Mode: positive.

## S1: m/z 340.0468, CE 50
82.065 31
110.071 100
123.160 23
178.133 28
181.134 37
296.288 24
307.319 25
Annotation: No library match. No formula scored well. By mass alone: 110.071 C5H8N3+, 82.065 C5H8N+. Observed at 8.1 min.

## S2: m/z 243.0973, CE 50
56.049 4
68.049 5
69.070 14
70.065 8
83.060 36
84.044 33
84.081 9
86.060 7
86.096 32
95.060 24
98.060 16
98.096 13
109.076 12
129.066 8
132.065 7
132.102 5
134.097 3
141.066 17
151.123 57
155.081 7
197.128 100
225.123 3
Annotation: Best ion formula, uncertain: C10H15N2O5+. (p = 0.59) The spectrum may be mixed. Observed at 8.1 min.
Annotated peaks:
56.049: C3H6N+
68.049: C4H6N+
69.070: C5H9+
70.065: C4H8N+
83.060: C4H7N2+
84.044: C4H6NO+
84.081: C5H10N+
86.060: C4H8NO+
86.096: C5H12N+
95.060: C5H7N2+
98.060: C5H8NO+
98.096: C6H12N+
109.076: C6H9N2+
129.066: C5H9N2O2+
132.065: C5H10NO3+
141.066: C6H9N2O2+
155.081: C7H11N2O2+

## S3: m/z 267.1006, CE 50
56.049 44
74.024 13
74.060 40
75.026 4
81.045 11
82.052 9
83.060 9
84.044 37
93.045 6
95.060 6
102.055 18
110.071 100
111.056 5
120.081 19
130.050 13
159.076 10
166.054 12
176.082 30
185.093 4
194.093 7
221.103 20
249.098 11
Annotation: Ion C9H19N2O5S+, likely [M+H]+ of C9H18N2O5S; structure open. Class: Carboxylic acids and derivatives. (p = 0.91) The spectrum may be mixed. Observed at 8.1 min.
Annotated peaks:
56.049: C3H6N+
74.024: C2H4NO2+
74.060: C3H8NO+
81.045: C4H5N2+
83.060: C4H7N2+
84.044: C4H6NO+
93.045: C5H5N2+
95.060: C5H7N2+
102.055: C4H8NO2+
111.056: C5H7N2O+
120.081: C8H10N+
130.050: C5H8NO3+
159.076: C6H11N2O3+
166.054: C5H12NO3S+

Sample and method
Organism: Escherichia coli
MS platform: Thermo Orbitrap Exploris 240
Sample: strain: clinical isolate; material: culture supernatant; dose: 4x MIC; time: 0 h
Title: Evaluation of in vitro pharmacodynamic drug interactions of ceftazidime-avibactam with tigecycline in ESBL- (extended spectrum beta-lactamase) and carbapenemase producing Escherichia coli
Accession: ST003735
